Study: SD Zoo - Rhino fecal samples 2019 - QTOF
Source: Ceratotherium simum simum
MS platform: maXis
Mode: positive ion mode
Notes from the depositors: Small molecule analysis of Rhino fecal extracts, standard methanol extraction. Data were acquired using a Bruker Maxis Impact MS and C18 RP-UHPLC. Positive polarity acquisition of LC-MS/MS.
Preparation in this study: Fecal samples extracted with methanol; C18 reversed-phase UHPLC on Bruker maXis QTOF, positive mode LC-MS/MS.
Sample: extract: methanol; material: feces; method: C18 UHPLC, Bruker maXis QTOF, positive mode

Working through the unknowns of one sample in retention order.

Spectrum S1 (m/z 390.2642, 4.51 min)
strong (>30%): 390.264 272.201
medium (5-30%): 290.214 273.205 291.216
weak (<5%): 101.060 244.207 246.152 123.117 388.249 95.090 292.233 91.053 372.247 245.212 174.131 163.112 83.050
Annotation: C23H36NO4+; most likely C23H35NO4 as [M+H]+. No structure assigned. Estimated probability 0.78.
Peaks:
390.264: precursor
290.214: C18H28NO2+
272.201: C18H26NO+
246.152: C15H20NO2+
244.207: C17H26N+
163.112: C11H15O+
123.117: C9H15+
101.060: C5H9O2+
91.053: C7H7+
83.050: C5H7O+

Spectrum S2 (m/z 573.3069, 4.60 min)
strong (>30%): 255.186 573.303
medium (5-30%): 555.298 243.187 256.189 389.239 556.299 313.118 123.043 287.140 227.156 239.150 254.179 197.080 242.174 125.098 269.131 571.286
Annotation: Neutral losses: H2O to 555.298. Tentative formulas, best first: C27H45N2O11+ (score 0.09, explains 100%). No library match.

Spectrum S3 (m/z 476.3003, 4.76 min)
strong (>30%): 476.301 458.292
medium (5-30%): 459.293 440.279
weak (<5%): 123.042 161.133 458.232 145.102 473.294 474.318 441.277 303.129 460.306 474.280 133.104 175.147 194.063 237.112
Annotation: C27H42NO6+; most likely C27H41NO6 as [M+H]+. No structure assigned. Estimated probability 0.87.
Peaks:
476.301: precursor
458.292: C27H40NO5+ (loss of H2O)
440.279: C27H38NO4+ (loss of 2 H2O)
161.133: C12H17+
145.102: C11H13+

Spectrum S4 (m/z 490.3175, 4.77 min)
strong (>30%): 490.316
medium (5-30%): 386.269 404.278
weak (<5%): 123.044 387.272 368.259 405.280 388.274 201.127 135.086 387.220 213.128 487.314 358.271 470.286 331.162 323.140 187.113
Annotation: Ion formula probably C28H44NO6+. This scan alone may not settle the call. Estimated probability 0.71.
Peaks:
490.316: precursor
404.278: C24H38NO4+ (loss of C4H6O2)
387.220: C23H31O5+
386.269: C24H36NO3+
368.259: C24H34NO2+
213.128: C15H17O+
201.127: C14H17O+
187.113: C13H15O+
123.044: C7H7O2+

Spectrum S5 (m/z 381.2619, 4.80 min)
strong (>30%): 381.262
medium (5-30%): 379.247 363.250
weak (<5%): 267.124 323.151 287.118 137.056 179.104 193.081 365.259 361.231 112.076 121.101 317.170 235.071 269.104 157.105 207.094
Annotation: Ion formula probably C20H38NaO5+. This scan alone may not settle the call.

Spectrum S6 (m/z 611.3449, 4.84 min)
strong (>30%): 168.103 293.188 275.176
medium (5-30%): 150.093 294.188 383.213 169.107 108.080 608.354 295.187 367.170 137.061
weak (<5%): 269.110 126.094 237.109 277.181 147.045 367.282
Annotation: C33H47N4O7+; most likely C33H46N4O7 as [M+H]+. No structure assigned. Class: Tetrapyrroles and derivatives. Estimated probability 0.81.
Peaks:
367.170: C21H23N2O4+
295.187: C12H27N2O6+
294.188: C20H24NO+
293.188: C16H25N2O3+
168.103: C9H14NO2+
150.093: C9H12NO+
137.061: C8H9O2+
108.080: C7H10N+

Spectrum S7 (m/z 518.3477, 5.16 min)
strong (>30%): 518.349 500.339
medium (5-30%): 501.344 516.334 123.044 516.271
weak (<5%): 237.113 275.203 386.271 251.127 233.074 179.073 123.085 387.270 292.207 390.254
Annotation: Ion formula probably C30H48NO6+. This scan alone may not settle the call. Estimated probability 0.83.
Peaks:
518.349: precursor
500.339: C30H46NO5+ (loss of H2O)
387.270: C28H35O+
386.271: C24H36NO3+
275.203: C18H27O2+
251.127: C14H19O4+
237.113: C13H17O4+
179.073: C10H11O3+
123.044: C7H7O2+

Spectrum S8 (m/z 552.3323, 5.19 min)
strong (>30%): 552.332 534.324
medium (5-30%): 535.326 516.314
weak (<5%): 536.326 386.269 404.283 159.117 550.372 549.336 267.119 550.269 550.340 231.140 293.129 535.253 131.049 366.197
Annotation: Ion formula probably C33H46NO6+. Estimated probability 0.82.
Peaks:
552.332: precursor
534.324: C33H44NO5+ (loss of H2O)
516.314: C33H42NO4+ (loss of 2 H2O)
404.283: C24H38NO4+
386.269: C24H36NO3+
267.119: C21H15+
159.117: C12H15+

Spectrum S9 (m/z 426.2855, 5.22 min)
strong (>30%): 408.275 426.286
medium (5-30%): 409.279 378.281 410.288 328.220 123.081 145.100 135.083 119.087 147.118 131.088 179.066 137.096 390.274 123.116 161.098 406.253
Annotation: [M+H]+ of C23H39NO6; best candidate, uncertain: Prostaglandin E2 serinol amide, CCCCCC(O)C=CC1C(O)CC(=O)C1CC=CCCCC(=O)NC(CO)CO. Estimated probability 0.68.
Chance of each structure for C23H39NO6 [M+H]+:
Prostaglandin E2 serinol amide, CCCCCC(O)C=CC1C(O)CC(=O)C1CC=CCCCC(=O)NC(CO)CO: 68%
something else: 32%
Peaks:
426.286: precursor
408.275: C23H38NO5+ (loss of H2O)
161.098: C11H13O+
147.118: C11H15+
137.096: C9H13O+
135.083: C9H11O+
131.088: C10H11+
123.116: C9H15+
123.081: C8H11O+
119.087: C9H11+

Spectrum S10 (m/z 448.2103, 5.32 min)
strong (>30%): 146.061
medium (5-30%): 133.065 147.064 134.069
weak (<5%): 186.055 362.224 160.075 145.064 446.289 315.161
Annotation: Ion formula probably C27H30NO5+. This scan alone may not settle the call. Estimated probability 0.72.
Peaks:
186.055: C11H8NO2+
146.061: C9H8NO+
133.065: C9H9O+

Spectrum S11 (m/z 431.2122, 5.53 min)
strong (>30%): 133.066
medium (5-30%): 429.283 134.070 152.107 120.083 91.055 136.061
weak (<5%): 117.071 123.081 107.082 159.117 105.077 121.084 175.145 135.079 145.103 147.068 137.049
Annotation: Ion formula probably C24H31O7+. This scan alone may not settle the call. Estimated probability 0.80.
Peaks:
133.066: C9H9O+
123.081: C8H11O+
117.071: C9H9+
91.055: C7H7+

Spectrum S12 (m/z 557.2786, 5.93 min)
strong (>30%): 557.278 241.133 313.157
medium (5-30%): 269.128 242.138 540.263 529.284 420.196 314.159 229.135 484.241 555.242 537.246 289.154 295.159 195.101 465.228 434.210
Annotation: C32H37N4O5+; most likely C32H36N4O5 as [M+H]+. No structure assigned. This scan alone may not settle the call. Estimated probability 0.73.
Peaks:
557.278: precursor
529.284: C31H37N4O4+ (loss of CO)
465.228: C29H29N4O2+ (loss of C3H8O3)
313.157: C18H21N2O3+
229.135: C14H17N2O+

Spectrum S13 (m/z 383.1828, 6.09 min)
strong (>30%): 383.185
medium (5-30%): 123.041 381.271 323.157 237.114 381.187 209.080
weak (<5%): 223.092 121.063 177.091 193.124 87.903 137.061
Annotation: Ion formula probably C21H28NaO5+. Estimated probability 0.76.
Chance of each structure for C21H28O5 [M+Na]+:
prednisolone, CC12C=CC(=O)C=C1CCC1C2C(O)CC2(C)C1CCC2(O)C(=O)CO: 13%
Cortisone, CC12CCC(=O)C=C1CCC1C2C(=O)CC2(C)C1CCC2(O)C(=O)CO: 3%
CC12CCC(=O)C=C1C=CC1C2C(O)CC2(C)C1CCC2(O)C(=O)CO: 3%
something else: 81%
Peaks:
383.185: precursor
209.080: C9H14NaO4+
193.124: C12H17O2+
137.061: C8H9O2+
123.041: C5H8NaO2+
121.063: C6H10NaO+

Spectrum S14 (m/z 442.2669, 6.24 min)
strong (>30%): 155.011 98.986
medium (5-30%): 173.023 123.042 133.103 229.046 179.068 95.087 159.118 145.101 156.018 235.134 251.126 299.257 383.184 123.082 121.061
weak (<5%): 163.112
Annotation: Ion formula probably C20H42O8P+. What was isolated is the M+1 isotope of that ion. Estimated probability 0.60.

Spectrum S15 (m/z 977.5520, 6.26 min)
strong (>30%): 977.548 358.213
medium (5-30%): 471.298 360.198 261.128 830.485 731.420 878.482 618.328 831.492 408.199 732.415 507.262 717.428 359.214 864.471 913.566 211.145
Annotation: [M+H]+ of C51H76N8O9S; a weak lead is Cyclolinopeptide E, CCC(C)C1NC(=O)C(Cc2ccccc2)NC(=O)C(C(C)CC)NC(=O)C2CCCN2C(=O)C(Cc2ccccc2)NC(=O)C(C(C)C)NC(=O)C(C(C)CC)NC(=O)C(CC[S+](C)[O-])NC1=O or something close to it. Class: Carboxylic acids and derivatives. Estimated probability 0.52.
Chance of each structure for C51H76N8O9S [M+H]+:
CCC(C)C1N=C(O)C(Cc2ccccc2)N=C(O)C(CC(C)C)N=C(O)C2CCCN2C(=O)C(Cc2ccccc2)N=C(O)C(C(C)C)N=C(O)C(CC(C)C)N=C(O)C(CC[S+](C)[O-])N=C1O: 30%
Cyclolinopeptide E, CCC(C)C1NC(=O)C(Cc2ccccc2)NC(=O)C(C(C)CC)NC(=O)C2CCCN2C(=O)C(Cc2ccccc2)NC(=O)C(C(C)C)NC(=O)C(C(C)CC)NC(=O)C(CC[S+](C)[O-])NC1=O: 10%
something else: 60%

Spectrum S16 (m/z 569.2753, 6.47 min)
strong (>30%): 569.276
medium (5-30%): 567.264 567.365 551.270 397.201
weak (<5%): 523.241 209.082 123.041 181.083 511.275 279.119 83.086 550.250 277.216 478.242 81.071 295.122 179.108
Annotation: Ion formula probably C33H37N4O5+. This scan alone may not settle the call. Estimated probability 0.75.
Peaks:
569.276: precursor
551.270: C33H35N4O4+ (loss of H2O)
523.241: C31H31N4O4+ (loss of C2H6O)
511.275: C31H35N4O3+ (loss of C2H2O2)
279.119: C22H15+
181.083: C5H13N2O5+
179.108: C11H15O2+
123.041: C2H7N2O4+
83.086: C6H11+
81.071: C6H9+

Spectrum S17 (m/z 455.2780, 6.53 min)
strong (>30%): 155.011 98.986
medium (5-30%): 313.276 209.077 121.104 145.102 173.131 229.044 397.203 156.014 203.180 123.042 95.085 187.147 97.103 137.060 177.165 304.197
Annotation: Ion formula probably C21H44O8P+. Class: Glycerophospholipids. This scan alone may not settle the call. Estimated probability 0.73.
Peaks:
397.203: C17H34O8P+ (loss of C4H10)
313.276: C19H37O3+
203.180: C15H23+
187.147: C14H19+
177.165: C13H21+
155.011: C3H8O5P+
145.102: C11H13+
137.060: C8H9O2+
121.104: C9H13+
98.986: H4O4P+
97.103: C7H13+
95.085: C7H11+

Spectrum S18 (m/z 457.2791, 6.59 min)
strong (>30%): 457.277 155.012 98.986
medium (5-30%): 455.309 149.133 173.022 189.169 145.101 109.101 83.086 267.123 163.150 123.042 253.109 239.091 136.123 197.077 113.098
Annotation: [M+Na]+ of C22H42O8; best candidate, uncertain: Bis[2-(2-butoxyethoxy)ethyl] hexandioate, CCCCOCCOCCOC(=O)CCCCC(=O)OCCOCCOCCCC. Another ion of the same compound would help confirm this. Estimated probability 0.53.
Peaks:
457.277: precursor
267.123: C12H20NaO5+
253.109: C11H18NaO5+
163.150: C12H19+
149.133: C11H17+
123.042: C5H8NaO2+
113.098: C7H13O+
83.086: C6H11+

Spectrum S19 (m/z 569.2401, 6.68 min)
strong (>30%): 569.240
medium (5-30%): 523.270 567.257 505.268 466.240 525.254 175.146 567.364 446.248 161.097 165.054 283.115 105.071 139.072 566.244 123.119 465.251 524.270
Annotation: Neutral losses: CO2 to 525.254. Low-mass fragments fit 123.119 C9H15+. No confident formula. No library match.

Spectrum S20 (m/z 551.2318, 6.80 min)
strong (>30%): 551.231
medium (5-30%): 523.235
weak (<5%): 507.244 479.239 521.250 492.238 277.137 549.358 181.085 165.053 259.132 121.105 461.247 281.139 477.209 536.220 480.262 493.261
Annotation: Neutral losses: CO to 523.235, CO2 to 507.244. No confident formula. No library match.

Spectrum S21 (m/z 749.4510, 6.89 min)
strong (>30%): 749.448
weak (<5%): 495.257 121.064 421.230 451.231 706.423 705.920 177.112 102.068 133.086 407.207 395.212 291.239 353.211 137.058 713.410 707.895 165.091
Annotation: Ion formula probably C34H69O17+. This scan alone may not settle the call.

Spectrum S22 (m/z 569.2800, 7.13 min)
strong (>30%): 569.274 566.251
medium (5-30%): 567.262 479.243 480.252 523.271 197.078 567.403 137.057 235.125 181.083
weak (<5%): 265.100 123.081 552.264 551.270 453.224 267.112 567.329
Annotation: Ion formula probably C33H37N4O5+. This scan alone may not settle the call.

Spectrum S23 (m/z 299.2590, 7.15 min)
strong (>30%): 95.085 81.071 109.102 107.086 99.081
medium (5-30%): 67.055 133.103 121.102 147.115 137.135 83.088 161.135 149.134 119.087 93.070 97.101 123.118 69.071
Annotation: [M+H]+ of C18H34O3; best candidate, uncertain: 10-Oxooctadecanoic acid, CCCCCCCCC(=O)CCCCCCCCC(=O)O. Class: Fatty Acyls. Estimated probability 0.61.
Chance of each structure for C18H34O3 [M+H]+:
10-Oxooctadecanoic acid, CCCCCCCCC(=O)CCCCCCCCC(=O)O: 61%
something else: 39%
Peaks:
161.135: C12H17+
149.134: C11H17+
137.135: C10H17+
133.103: C10H13+
123.118: C9H15+
121.102: C9H13+
119.087: C9H11+
109.102: C8H13+
107.086: C8H11+
99.081: C6H11O+
97.101: C7H13+
95.085: C7H11+
93.070: C7H9+
81.071: C6H9+
69.071: C5H9+
67.055: C5H7+

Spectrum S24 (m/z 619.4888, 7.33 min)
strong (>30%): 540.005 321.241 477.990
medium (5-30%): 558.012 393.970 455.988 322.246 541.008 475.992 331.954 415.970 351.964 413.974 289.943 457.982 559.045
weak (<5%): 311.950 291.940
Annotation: Ion formula probably C36H68NaO6+. This scan alone may not settle the call. Some main peaks are unassigned, so the spectrum may be mixed.

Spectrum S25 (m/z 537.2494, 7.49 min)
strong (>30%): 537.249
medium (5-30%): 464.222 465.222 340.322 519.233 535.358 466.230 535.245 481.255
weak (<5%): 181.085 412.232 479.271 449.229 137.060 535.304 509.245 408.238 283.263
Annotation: C32H33N4O4+; most likely C32H32N4O4 as [M+H]+. No structure assigned. This scan alone may not settle the call. Estimated probability 0.75.
Chance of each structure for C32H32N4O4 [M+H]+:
C=Cc1c(C)c2cc3nc(cc4[nH]c(cc5nc(cc1[nH]2)C(C)=C5CC)c(C)c4C(=O)O)C(CCC(=O)O)=C3C: 8%
CCC1=C(C)C2=CC3=NC(=CC4=NC(=CC5=NC(=CC1=N2)C(C)=C5)C(C)=C4CCC(=O)O)C(CCC(=O)O)=C3C: 4%
something else: 88%
Peaks:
481.255: C31H33N2O3+ (loss of CN2O)
465.222: C30H29N2O3+ (loss of C2H4N2O)
464.222: C31H30NO3+ (loss of CH3N3O)
449.229: C30H29N2O2+ (loss of C2H4N2O2)
412.232: C28H30NO2+
408.238: C29H30NO+
137.060: C8H9O2+
